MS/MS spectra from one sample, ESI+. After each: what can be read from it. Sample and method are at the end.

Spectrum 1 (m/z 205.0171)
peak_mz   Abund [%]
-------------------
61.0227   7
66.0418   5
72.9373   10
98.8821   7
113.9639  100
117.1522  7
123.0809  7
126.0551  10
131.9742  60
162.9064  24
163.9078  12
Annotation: Likely inorganic or metal-containing ion. Estimated probability 0.80. Elutes at 8.4 min.

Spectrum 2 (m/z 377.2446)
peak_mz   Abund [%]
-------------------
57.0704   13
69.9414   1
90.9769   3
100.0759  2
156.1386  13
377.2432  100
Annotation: By mass alone: 156.1386 C9H18NO+, 100.0759 C5H10NO+, 57.0704 C4H9+. Elutes at 8.5 min.

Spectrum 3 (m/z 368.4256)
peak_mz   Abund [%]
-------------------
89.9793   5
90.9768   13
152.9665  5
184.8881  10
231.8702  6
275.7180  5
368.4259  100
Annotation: Best ion formula, uncertain: C25H54N+. Elutes at 8.5 min.

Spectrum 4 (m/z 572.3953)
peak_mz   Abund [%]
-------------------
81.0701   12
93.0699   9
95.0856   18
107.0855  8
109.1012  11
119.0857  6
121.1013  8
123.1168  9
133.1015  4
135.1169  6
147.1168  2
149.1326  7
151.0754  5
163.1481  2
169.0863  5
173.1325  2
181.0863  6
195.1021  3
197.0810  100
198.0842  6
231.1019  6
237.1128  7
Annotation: Ion C34H54NO6+, likely [M+NH4]+ of C34H50O6; structure open. Estimated probability 0.85. Elutes at 8.6 min.
Peaks:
237.1128 C13H17O4+
231.1019 C14H15O3+
197.0810 C10H13O4+
181.0863 C10H13O3+
169.0863 C9H13O3+
151.0754 C9H11O2+
149.1326 C11H17+
135.1169 C10H15+
133.1015 C10H13+
123.1168 C9H15+
121.1013 C9H13+
119.0857 C9H11+
109.1012 C8H13+
107.0855 C8H11+
95.0856 C7H11+
93.0699 C7H9+
81.0701 C6H9+

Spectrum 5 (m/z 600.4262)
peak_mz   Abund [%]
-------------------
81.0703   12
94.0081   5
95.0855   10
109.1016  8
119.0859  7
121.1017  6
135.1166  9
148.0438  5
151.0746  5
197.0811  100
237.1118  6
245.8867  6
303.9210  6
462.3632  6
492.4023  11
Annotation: Best ion formula, uncertain: C36H58NO6+. Estimated probability 0.69. Elutes at 8.6 min.
Peaks:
237.1118 C13H17O4+
197.0811 C10H13O4+
151.0746 C9H11O2+
135.1166 C10H15+
121.1017 C9H13+
119.0859 C9H11+
109.1016 C8H13+
95.0855 C7H11+
81.0703 C6H9+

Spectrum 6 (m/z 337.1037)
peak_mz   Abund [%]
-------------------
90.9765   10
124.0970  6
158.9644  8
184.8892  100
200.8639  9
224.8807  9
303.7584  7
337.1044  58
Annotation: Best ion formula, uncertain: C18H18NaO5+. Another ion of the same compound would help confirm this. Much of the strong signal is not assigned to this ion. Elutes at 8.6 min.

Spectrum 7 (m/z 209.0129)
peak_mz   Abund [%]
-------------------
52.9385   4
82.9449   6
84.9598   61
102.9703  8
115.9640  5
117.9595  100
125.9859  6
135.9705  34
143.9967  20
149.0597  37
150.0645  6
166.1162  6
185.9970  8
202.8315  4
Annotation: Likely inorganic or metal-containing ion. Estimated probability 0.80. Elutes at 8.6 min.

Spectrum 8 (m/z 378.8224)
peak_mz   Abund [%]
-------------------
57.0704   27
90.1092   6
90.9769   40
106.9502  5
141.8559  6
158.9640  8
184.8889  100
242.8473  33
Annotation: Likely inorganic or metal-containing ion. Estimated probability 0.80. Elutes at 8.6 min.

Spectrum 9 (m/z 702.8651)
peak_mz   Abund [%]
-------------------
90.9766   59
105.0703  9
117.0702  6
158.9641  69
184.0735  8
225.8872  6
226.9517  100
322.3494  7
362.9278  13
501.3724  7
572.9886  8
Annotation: By mass alone: 117.0702 C9H9+, 105.0703 C8H9+. Elutes at 8.9 min.

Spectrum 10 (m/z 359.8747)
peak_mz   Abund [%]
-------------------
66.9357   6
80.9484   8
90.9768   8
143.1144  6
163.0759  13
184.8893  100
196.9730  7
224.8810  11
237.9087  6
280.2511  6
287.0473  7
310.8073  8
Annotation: Likely inorganic or metal-containing ion. Estimated probability 0.80. Elutes at 9.0 min.

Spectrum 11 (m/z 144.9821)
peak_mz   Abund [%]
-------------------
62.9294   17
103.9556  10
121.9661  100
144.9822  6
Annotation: Likely inorganic or metal-containing ion. Estimated probability 0.80. Elutes at 9.0 min.

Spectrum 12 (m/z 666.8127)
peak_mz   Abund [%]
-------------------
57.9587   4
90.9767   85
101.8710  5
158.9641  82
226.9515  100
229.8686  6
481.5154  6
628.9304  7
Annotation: Likely inorganic or metal-containing ion. Estimated probability 0.80. Elutes at 9.2 min.
